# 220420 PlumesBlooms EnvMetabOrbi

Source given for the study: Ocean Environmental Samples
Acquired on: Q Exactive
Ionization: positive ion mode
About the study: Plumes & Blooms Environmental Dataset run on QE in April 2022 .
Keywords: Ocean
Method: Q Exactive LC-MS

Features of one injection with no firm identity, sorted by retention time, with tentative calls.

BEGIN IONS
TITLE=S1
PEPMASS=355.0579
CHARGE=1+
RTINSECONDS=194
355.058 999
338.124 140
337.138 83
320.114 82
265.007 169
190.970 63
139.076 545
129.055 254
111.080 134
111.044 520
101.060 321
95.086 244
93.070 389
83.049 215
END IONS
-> Low-mass fragments fit 139.076 C8H11O2+, 129.055 C6H9O3+, 111.080 C7H11O+, 111.044 C6H7O2+, 101.060 C5H9O2+, 95.086 C7H11+, 93.070 C7H9+, 83.049 C5H7O+. Candidate ion formulas, none certain: C16H16ClO7+ (score 0.16, explains 68%).

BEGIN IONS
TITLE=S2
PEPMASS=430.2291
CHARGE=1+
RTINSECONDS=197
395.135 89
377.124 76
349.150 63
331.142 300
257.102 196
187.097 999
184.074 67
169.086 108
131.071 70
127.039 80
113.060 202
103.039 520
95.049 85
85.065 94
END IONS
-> Low-mass fragments fit 169.086 C9H13O3+, 131.071 C6H11O3+, 127.039 C6H7O3+, 113.060 C6H9O2+, 103.039 C4H7O3+, 95.049 C6H7O+, 85.065 C5H9O+.

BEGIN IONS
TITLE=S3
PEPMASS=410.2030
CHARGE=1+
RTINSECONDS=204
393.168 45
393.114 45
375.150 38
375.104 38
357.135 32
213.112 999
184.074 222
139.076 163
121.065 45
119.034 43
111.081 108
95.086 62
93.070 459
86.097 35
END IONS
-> Low-mass fragments fit 139.076 C8H11O2+, 111.081 C7H11O+, 95.086 C7H11+, 93.070 C7H9+. Candidate ion formulas, none certain: C17H32NO10+ (score 0.31, explains 74%).

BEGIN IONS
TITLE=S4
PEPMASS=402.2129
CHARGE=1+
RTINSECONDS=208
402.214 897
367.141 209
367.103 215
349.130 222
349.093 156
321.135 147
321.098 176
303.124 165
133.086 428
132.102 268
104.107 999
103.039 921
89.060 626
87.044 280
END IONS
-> Low-mass fragments fit 133.086 C6H13O3+, 132.102 C6H14NO2+, 104.107 C5H14NO+, 103.039 C4H7O3+, 89.060 C4H9O2+, 87.044 C4H7O2+. Candidate ion formulas, none certain: C19H32NO8+ (score 0.28, explains 60%).

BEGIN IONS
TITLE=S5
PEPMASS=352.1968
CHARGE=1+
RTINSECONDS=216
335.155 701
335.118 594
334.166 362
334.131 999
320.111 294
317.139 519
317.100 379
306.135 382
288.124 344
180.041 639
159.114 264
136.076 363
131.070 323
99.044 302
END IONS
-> Ion formula probably C15H30NO8+. Another ion of the same compound would help confirm this.

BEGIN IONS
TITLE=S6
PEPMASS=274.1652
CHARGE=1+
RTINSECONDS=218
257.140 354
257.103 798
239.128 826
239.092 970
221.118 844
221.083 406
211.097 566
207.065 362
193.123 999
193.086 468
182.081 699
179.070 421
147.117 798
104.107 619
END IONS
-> Losses from the precursor: H2O + NH3 to 239.128. Ion formula probably C13H24NO5+. A better scan would help confirm this. Confidence 0.87.

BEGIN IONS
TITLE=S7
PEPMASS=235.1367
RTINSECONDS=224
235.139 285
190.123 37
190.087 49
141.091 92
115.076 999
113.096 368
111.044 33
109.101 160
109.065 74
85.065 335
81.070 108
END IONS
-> Low-mass fragments fit 115.076 C6H11O2+, 113.096 C7H13O+, 85.065 C5H9O+. Candidate ion formulas, none certain: C11H23O3S+ (score 0.64, explains 77%). If right, neutral C11H22O3S, [M+H]+.

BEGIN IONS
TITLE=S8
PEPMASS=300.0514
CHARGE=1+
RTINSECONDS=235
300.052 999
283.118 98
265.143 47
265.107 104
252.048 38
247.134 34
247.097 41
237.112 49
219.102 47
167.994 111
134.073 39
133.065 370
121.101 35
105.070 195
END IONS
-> Losses from the precursor: CH4S to 252.048. Candidate ion formulas, none certain: C16H14NOS2+ (score 0.54, explains 45%). If right, neutral C16H13NOS2, [M+H]+.

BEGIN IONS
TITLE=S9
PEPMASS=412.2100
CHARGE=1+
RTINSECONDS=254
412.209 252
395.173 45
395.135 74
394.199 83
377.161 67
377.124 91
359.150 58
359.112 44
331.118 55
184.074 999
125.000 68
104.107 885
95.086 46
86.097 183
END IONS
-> Tentatively the lipid LPC 9:1;O (C17H34NO8P, [M+H]+). Confidence 0.84.

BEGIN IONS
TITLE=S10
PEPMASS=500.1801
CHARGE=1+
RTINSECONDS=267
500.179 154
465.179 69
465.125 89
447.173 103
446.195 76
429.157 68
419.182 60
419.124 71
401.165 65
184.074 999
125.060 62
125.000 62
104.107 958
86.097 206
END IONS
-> Low-mass fragments fit 125.060 C7H9O2+, 104.107 C5H14NO+, 86.097 C5H12N+. Candidate ion formulas, none certain: C21H31N3O9P+ (score 0.28, explains 75%).

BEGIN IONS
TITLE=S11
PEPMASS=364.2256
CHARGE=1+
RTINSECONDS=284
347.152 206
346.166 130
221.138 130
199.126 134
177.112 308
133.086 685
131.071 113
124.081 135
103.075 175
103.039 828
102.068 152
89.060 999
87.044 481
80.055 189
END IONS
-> Low-mass fragments fit 133.086 C6H13O3+, 131.071 C6H11O3+, 103.075 C5H11O2+, 103.039 C4H7O3+, 89.060 C4H9O2+, 87.044 C4H7O2+.

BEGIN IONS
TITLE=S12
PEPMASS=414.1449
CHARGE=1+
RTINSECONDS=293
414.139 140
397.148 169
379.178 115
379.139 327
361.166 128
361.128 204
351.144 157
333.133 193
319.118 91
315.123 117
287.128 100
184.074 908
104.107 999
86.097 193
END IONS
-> Low-mass fragments fit 104.107 C5H14NO+, 86.097 C5H12N+.

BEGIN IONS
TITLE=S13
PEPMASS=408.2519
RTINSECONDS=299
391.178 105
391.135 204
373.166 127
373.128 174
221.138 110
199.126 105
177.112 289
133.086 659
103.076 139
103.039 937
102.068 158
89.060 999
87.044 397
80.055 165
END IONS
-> Low-mass fragments fit 133.086 C6H13O3+, 103.076 C5H11O2+, 103.039 C4H7O3+, 89.060 C4H9O2+, 87.044 C4H7O2+.

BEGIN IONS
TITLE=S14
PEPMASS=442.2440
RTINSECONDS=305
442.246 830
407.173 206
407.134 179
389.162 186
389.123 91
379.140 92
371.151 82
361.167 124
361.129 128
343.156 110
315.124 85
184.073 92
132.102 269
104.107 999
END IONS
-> Low-mass fragments fit 132.102 C6H14NO2+, 104.107 C5H14NO+.

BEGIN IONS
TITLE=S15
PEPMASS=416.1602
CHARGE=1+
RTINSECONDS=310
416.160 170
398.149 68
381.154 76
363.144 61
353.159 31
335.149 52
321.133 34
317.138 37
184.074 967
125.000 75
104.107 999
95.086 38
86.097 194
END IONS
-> Low-mass fragments fit 104.107 C5H14NO+, 86.097 C5H12N+. Candidate ion formulas, none certain: C15H32NO8P2+ (score 0.17, explains 91%); C20H28NNaO5P+ (score 0.10, explains 94%).

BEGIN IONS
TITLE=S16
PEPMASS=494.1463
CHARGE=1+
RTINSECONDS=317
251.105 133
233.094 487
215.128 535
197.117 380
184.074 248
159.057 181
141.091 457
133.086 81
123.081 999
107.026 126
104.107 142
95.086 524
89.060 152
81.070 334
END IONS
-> Low-mass fragments fit 141.091 C8H13O2+, 133.086 C6H13O3+, 123.081 C8H11O+, 104.107 C5H14NO+, 95.086 C7H11+, 89.060 C4H9O2+, 81.070 C6H9+.

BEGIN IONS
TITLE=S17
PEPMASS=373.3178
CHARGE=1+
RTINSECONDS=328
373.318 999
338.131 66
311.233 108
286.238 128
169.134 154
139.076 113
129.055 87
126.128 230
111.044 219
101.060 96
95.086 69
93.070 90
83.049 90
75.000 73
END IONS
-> Low-mass fragments fit 169.134 C9H17N2O+, 139.076 C8H11O2+, 129.055 C6H9O3+, 126.128 C8H16N+, 111.044 C6H7O2+, 101.060 C5H9O2+, 93.070 C7H9+, 83.049 C5H7O+. Candidate ion formulas, none certain: C19H41N4O3+ (score 0.27, explains 75%).

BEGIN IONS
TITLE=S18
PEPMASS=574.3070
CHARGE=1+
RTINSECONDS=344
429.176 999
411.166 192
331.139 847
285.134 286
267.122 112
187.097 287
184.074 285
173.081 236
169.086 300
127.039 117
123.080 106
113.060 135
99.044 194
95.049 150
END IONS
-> Low-mass fragments fit 173.081 C8H13O4+, 169.086 C9H13O3+, 127.039 C6H7O3+, 123.080 C8H11O+, 113.060 C6H9O2+, 99.044 C5H7O2+, 95.049 C6H7O+.

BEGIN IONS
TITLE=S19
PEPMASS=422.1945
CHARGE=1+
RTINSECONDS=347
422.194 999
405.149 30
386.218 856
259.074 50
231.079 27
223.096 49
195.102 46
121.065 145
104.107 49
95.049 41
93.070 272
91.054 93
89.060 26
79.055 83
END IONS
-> Losses from the precursor: HCl to 386.218. Low-mass fragments fit 121.065 C8H9O+, 104.107 C5H14NO+, 93.070 C7H9+, 91.054 C7H7+, 79.055 C6H7+.

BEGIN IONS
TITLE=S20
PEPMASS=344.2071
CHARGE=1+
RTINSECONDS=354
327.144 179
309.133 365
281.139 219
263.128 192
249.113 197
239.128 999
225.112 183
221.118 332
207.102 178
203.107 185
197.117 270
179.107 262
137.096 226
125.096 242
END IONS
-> C17H30NO6+; most likely C17H26O6 as [M+NH4]+. No structure assigned. Confidence 0.82.

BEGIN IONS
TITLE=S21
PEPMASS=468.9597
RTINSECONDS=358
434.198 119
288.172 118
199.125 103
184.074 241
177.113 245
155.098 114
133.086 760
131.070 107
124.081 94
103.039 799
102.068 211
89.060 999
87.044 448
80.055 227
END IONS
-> Low-mass fragments fit 133.086 C6H13O3+, 131.070 C6H11O3+, 103.039 C4H7O3+, 89.060 C4H9O2+, 87.044 C4H7O2+.

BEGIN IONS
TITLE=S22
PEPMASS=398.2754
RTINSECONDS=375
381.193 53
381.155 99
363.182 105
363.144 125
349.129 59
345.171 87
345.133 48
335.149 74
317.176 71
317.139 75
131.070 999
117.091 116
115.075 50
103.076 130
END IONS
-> C18H40NO8+; most likely C18H36O8 as [M+NH4]+. No structure assigned. A better scan would help confirm this. Confidence 0.91.

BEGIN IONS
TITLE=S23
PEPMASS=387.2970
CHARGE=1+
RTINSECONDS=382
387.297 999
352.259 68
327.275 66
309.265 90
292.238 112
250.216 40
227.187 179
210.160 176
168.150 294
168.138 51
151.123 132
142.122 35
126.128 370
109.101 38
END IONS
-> Losses from the precursor: H2O + NH3 to 352.259, C2H4O2 to 327.275. Low-mass fragments fit 168.150 C9H18N3+, 168.138 C10H18NO+, 151.123 C9H15N2+, 142.122 C8H16NO+, 126.128 C8H16N+, 109.101 C8H13+. Candidate ion formulas, none certain: C19H39N4O4+ (score 0.50, explains 91%). If right, neutral C19H38N4O4, [M+H]+.

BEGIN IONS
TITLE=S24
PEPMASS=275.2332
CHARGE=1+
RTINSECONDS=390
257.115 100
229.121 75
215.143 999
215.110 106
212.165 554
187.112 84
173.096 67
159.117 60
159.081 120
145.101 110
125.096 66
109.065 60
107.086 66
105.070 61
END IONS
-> Low-mass fragments fit 125.096 C8H13O+.

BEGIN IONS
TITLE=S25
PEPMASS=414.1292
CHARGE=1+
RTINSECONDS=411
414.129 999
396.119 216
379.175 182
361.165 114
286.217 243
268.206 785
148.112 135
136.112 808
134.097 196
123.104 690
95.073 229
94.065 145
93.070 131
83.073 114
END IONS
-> Losses from the precursor: H2O to 396.119. Low-mass fragments fit 148.112 C10H14N+, 136.112 C9H14N+, 134.097 C9H12N+, 94.065 C6H8N+, 93.070 C7H9+.

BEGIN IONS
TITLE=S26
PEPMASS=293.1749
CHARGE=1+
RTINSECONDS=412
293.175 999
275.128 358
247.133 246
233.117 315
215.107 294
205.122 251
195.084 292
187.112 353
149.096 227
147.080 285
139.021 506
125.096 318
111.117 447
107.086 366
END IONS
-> Losses from the precursor: C2H6O to 247.133. C17H25O4+; most likely C17H24O4 as [M+H]+. No structure assigned. Confidence 0.78.

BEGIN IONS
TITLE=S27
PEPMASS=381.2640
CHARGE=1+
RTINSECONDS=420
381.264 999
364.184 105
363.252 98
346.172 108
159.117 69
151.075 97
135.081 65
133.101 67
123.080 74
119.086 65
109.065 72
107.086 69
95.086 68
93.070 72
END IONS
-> Losses from the precursor: H2O to 363.252. Ion formula probably C22H37O5+. Confidence 0.73.

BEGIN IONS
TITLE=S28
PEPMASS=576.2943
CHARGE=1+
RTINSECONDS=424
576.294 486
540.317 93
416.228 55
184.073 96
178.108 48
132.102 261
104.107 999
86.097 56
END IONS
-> Low-mass fragments fit 132.102 C6H14NO2+, 104.107 C5H14NO+, 86.097 C5H12N+.

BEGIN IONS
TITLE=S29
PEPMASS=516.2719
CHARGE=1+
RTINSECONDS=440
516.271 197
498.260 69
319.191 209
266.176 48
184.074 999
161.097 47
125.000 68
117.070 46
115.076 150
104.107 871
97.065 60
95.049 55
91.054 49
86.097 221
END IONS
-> Tentatively the lipid LPC 17:5;O (C25H42NO8P, [M+H]+). Confidence 0.72.
